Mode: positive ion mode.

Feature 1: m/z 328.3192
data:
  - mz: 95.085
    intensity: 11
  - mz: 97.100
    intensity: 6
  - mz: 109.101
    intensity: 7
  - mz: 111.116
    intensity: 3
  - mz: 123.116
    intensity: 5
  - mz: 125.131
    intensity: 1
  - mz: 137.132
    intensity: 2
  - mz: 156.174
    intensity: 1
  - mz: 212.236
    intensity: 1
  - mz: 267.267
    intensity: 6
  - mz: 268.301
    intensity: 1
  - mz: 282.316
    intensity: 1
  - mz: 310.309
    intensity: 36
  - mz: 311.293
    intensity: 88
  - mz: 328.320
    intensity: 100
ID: Mass differences fit NH3 to 311.293, H2O to 310.309. [M+H]+ of C20H41NO2; probably NAE 18:0, CCCCCCCCCCCCCCCCCC(=O)NCCO or a near isomer. Confidence 0.70. RT 1587 s.
Possible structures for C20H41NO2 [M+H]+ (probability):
  NAE 18:0, CCCCCCCCCCCCCCCCCC(=O)NCCO (0.70)
  not listed (0.30)

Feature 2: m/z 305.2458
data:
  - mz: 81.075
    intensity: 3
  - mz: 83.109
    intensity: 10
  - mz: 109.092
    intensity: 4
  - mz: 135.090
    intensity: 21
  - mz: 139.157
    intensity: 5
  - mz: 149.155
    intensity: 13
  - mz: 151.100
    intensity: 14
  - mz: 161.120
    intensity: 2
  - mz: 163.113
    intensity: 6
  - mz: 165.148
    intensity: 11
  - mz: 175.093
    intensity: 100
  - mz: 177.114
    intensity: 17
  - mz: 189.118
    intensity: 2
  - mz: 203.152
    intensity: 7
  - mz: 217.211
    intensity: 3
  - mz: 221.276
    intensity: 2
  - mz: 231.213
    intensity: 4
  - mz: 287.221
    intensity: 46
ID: Composition C20H33O2+; not identified further. A better scan would help confirm this. Some main peaks are unassigned, so the spectrum may be mixed. RT 1588 s.

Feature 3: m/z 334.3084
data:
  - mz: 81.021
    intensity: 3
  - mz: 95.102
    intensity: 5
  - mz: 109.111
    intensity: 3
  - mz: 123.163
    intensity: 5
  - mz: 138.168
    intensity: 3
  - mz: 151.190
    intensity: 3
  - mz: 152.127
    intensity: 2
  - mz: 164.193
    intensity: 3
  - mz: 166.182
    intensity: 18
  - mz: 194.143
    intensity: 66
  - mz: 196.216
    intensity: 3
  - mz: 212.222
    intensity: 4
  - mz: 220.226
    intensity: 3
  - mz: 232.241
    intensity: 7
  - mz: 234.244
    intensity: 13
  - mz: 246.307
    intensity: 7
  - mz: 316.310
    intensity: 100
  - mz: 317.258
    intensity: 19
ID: Composition C22H40NO+; not identified further. A better scan would help confirm this. Some main peaks are unassigned, so the spectrum may be mixed. RT 1591 s.

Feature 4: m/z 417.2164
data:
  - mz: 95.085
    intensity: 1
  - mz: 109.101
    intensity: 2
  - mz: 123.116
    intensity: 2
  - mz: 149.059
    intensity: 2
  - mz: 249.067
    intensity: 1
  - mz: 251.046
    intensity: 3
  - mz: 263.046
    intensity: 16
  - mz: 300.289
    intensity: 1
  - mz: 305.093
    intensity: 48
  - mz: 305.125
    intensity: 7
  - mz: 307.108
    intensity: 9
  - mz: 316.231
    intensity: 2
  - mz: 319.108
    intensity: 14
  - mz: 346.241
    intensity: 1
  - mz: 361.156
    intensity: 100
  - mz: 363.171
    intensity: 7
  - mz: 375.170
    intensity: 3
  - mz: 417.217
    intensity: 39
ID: Mass differences fit C4H8 to 361.156. Tentative formulas, best first: C24H34O4P+ (score 0.37, explains 90%). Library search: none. RT 1598 s.

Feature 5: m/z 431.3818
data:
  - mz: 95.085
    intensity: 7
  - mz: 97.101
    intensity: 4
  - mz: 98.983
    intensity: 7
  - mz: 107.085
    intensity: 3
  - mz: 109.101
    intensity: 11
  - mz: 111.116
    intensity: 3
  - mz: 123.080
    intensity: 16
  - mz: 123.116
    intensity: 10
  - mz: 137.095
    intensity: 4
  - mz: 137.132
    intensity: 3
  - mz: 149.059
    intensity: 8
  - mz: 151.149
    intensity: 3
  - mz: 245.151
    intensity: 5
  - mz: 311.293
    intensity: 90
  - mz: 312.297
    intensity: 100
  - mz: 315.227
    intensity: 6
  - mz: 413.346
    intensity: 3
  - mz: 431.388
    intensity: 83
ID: By mass alone: 123.116 C9H15+, 109.101 C8H13+, 95.085 C7H11+. No formula scored well. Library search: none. RT 1602 s.

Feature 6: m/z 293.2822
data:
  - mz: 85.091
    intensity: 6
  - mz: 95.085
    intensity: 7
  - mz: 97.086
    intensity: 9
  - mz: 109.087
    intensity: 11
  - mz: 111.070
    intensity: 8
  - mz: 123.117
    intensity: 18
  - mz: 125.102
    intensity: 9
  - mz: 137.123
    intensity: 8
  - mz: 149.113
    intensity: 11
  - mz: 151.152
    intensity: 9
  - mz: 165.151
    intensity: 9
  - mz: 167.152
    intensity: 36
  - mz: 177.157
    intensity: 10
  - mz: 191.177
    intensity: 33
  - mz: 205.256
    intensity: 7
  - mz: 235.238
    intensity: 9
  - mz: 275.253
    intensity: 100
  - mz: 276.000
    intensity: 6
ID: Composition C20H37O+; not identified further. A better scan would help confirm this. Some main peaks are unassigned, so the spectrum may be mixed. RT 1605 s.

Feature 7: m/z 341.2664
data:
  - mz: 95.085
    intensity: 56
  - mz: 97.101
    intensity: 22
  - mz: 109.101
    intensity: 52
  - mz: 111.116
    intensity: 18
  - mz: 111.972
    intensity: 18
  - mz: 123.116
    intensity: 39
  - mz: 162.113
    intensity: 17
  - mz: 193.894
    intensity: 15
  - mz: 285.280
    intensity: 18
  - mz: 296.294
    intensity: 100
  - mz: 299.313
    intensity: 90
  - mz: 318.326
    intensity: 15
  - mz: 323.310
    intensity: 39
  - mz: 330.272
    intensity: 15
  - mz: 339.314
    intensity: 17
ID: Tentative composition C20H37O4+. Another ion of the same compound would help confirm this. RT 1616 s.

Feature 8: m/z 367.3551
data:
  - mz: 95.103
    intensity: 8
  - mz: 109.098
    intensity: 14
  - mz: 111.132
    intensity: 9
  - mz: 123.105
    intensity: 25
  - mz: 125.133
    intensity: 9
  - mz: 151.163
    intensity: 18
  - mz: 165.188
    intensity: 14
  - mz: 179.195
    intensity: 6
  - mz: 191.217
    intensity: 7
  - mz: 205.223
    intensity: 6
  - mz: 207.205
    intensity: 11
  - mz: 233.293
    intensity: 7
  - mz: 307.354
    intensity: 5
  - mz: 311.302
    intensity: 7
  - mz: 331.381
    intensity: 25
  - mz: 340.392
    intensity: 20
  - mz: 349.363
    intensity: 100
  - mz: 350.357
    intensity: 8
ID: Tentative composition C24H47O2+. Some main peaks are unassigned, so the spectrum may be mixed. RT 1618 s.

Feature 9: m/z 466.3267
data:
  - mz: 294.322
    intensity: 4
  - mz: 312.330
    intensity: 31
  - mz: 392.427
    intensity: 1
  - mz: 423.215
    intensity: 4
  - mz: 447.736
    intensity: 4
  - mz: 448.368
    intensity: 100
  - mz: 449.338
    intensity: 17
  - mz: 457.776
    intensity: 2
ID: Composition C23H49NO6P+; not identified further. A better scan would help confirm this. Some main peaks are unassigned, so the spectrum may be mixed. RT 1622 s.

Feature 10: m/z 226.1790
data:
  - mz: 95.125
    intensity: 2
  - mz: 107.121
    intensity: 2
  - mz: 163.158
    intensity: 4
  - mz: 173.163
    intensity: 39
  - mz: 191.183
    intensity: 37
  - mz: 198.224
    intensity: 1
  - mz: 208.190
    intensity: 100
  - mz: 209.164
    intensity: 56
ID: Tentative composition C13H24NO2+. A better scan would help confirm this. Some main peaks are unassigned, so the spectrum may be mixed. RT 1624 s.

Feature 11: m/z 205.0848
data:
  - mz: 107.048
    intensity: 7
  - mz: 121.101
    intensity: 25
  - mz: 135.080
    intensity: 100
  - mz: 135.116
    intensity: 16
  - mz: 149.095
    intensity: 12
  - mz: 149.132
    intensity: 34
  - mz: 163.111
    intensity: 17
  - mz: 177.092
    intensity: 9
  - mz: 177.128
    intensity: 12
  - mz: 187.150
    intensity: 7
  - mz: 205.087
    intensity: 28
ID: Tentative composition C12H13O3+. Confidence 0.71. RT 1625 s.

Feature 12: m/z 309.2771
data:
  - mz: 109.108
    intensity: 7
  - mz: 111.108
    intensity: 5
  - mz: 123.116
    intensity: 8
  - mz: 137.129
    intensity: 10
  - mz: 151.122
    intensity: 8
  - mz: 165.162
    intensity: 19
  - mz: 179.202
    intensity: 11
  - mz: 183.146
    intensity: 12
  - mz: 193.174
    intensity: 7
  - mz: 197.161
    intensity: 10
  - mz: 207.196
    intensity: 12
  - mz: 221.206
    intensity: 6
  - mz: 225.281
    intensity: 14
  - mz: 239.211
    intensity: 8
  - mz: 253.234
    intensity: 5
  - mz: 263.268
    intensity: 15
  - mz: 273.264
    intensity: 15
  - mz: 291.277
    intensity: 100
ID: Composition C20H37O2+; not identified further. A better scan would help confirm this. Some main peaks are unassigned, so the spectrum may be mixed. RT 1630 s.

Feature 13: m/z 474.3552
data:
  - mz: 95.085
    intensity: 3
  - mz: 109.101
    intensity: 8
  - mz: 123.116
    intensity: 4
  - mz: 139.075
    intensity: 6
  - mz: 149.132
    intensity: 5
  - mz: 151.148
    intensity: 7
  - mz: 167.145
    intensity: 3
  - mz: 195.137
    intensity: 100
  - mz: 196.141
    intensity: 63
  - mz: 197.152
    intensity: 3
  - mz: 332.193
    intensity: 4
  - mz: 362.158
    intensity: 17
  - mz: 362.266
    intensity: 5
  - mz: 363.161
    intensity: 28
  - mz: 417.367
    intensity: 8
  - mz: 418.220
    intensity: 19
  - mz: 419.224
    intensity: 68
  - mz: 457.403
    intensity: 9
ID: Tentative composition C29H48NO4+. Some main peaks are unassigned, so the spectrum may be mixed. RT 1632 s.

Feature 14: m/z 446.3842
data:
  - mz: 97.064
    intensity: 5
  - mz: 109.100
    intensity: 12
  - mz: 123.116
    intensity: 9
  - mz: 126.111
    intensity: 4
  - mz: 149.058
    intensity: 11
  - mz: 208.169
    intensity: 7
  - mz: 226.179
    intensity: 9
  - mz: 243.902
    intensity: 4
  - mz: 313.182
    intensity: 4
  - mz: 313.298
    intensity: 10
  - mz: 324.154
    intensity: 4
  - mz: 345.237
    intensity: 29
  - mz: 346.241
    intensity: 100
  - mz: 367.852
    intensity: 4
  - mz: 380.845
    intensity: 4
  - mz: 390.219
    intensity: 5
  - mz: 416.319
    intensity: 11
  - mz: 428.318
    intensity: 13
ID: By mass alone: 123.116 C9H15+, 109.100 C8H13+. No formula scored well. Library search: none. RT 1639 s.

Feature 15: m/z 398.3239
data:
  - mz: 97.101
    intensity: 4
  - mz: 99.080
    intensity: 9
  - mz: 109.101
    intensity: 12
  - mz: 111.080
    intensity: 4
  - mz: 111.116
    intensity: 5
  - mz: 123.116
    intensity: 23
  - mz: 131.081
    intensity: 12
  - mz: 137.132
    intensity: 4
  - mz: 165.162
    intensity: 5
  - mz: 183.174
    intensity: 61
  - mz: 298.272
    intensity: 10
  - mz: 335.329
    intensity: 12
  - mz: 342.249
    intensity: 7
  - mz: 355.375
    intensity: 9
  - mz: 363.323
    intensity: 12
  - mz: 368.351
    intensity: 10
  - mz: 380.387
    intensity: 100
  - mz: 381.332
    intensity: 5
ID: Tentative composition C23H44NO4+. A better scan would help confirm this. RT 1643 s.

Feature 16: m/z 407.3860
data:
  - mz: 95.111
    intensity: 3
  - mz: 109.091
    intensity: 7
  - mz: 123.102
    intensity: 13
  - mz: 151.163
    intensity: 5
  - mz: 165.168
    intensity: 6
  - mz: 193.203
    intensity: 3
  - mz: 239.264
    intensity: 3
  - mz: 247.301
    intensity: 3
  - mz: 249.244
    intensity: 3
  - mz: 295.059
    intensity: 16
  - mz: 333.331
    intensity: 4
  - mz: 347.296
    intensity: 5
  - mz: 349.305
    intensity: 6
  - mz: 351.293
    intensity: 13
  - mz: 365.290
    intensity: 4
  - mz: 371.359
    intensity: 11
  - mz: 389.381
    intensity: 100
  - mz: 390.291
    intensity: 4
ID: Tentative composition C27H51O2+. RT 1645 s.

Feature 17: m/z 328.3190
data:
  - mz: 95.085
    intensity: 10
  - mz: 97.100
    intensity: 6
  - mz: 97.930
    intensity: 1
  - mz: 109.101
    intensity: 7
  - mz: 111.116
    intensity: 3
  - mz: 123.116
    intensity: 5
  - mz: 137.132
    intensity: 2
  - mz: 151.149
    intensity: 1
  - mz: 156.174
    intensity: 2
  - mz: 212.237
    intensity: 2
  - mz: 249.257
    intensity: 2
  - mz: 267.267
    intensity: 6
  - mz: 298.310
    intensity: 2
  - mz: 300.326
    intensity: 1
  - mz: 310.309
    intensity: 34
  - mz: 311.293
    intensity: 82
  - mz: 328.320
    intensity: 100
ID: Mass differences fit NH3 to 311.293, H2O to 310.309. [M+H]+ of C20H41NO2; probably NAE 18:0, CCCCCCCCCCCCCCCCCC(=O)NCCO or a near isomer. Confidence 0.70. RT 1648 s.
Possible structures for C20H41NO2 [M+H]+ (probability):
  NAE 18:0, CCCCCCCCCCCCCCCCCC(=O)NCCO (0.70)
  not listed (0.30)

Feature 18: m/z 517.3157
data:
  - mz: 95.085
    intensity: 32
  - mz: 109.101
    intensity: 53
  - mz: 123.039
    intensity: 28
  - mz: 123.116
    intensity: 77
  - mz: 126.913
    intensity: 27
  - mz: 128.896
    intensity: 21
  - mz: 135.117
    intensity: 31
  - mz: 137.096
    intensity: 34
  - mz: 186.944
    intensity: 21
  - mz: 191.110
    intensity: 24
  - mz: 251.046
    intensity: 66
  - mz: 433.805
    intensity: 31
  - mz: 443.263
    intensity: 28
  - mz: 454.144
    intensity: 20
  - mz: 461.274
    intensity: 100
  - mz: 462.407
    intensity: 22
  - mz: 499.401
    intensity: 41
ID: By mass alone: 137.096 C9H13O+, 135.117 C10H15+, 123.116 C9H15+, 109.101 C8H13+, 95.085 C7H11+. No formula scored well. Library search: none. RT 1653 s.

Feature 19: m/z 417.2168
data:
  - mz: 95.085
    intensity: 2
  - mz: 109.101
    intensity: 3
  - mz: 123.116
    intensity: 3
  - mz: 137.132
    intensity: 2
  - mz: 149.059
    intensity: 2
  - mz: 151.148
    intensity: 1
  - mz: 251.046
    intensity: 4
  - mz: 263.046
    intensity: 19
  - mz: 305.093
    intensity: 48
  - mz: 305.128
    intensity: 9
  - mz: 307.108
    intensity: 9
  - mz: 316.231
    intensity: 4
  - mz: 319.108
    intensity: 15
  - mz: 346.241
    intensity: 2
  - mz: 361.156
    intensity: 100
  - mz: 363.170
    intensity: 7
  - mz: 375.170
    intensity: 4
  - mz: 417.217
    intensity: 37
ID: Mass differences fit C4H8 to 361.156. Tentative formulas, best first: C24H34O4P+ (score 0.22, explains 95%). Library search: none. RT 1656 s.

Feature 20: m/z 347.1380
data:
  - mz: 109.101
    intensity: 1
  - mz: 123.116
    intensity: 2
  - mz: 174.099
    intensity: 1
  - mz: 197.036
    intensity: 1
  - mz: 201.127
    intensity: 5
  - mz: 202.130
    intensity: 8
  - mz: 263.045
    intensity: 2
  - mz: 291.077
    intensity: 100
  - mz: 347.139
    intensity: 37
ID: Mass differences fit C4H8 to 291.077. Tentative formulas, best first: C18H20FN2O4+ (score 0.09, explains 100%). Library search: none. RT 1659 s.

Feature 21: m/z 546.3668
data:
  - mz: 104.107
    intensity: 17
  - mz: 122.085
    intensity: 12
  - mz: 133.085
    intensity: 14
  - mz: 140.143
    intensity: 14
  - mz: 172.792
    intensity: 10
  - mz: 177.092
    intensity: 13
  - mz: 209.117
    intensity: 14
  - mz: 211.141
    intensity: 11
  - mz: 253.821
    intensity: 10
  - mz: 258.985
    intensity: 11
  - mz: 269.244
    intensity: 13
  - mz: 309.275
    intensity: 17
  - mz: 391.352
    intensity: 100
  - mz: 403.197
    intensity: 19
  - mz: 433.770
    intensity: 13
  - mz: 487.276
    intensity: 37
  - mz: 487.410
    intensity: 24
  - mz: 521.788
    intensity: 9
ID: By mass alone: 140.143 C9H18N+, 133.085 C6H13O3+, 104.107 C5H14NO+. Commonly read as 104.107 (choline), though other structures fit. No formula scored well. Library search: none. RT 1666 s.

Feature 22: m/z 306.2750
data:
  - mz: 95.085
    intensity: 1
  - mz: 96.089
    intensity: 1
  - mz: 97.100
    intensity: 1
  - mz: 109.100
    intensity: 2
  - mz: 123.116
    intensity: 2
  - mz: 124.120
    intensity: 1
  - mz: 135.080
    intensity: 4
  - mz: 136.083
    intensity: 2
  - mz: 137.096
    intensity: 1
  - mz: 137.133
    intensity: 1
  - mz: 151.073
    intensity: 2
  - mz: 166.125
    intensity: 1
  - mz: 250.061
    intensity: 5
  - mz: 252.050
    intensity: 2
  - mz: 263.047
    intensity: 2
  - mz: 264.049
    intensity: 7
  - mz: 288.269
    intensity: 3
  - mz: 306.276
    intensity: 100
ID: By mass alone: 97.100 C7H13+, 95.085 C7H11+. No formula scored well. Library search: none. RT 1673 s.

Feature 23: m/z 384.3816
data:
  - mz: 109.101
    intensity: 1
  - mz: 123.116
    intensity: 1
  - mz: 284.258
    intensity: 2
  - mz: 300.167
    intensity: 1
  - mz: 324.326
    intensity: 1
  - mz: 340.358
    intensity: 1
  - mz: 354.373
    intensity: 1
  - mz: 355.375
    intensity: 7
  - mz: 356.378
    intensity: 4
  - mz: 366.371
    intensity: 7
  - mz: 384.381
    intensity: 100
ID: Mass differences fit H2O to 366.371. Tentative composition C24H50NO2+. Confidence 0.80. RT 1675 s.
Possible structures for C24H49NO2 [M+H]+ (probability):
  CCCCCCCCCCCCCCCCCCNCCCCCC(=O)O (0.31)
  8-(hexadecylamino)octanoic acid, CCCCCCCCCCCCCCCCNCCCCCCCC(=O)O (0.10)
  NAE 22:0, CCCCCCCCCCCCCCCCCCCCCC(=O)NCCO (0.07)
  not listed (0.52)

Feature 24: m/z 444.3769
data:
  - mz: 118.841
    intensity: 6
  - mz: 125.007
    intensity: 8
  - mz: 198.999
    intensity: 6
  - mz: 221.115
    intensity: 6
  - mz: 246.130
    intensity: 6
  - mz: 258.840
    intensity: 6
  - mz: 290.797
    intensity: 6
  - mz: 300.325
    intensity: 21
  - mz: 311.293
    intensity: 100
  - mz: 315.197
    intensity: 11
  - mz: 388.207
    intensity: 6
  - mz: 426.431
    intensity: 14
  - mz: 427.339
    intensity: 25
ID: Tentative formulas, best first: C24H50N3O4+ (score 0.22, explains 47%). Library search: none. RT 1683 s.

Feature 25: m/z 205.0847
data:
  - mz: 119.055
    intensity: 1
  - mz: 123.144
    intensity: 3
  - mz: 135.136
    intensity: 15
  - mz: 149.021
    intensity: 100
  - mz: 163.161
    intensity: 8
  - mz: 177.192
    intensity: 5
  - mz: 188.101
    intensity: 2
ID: Composition C12H13O3+; not identified further. A better scan would help confirm this. Some main peaks are unassigned, so the spectrum may be mixed. RT 1685 s.

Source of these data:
Species: Homo sapiens
MS platform: LTQ Orbitrap Velos
Sample: extract: MPLEx chloroform phase (lipids); material: primary human microvascular endothelial cells; treatment: icMERS-CoV infection; method: lipidomics, positive mode, HSS T3 column, LTQ Orbitrap Velos; time: 36 h
Dataset: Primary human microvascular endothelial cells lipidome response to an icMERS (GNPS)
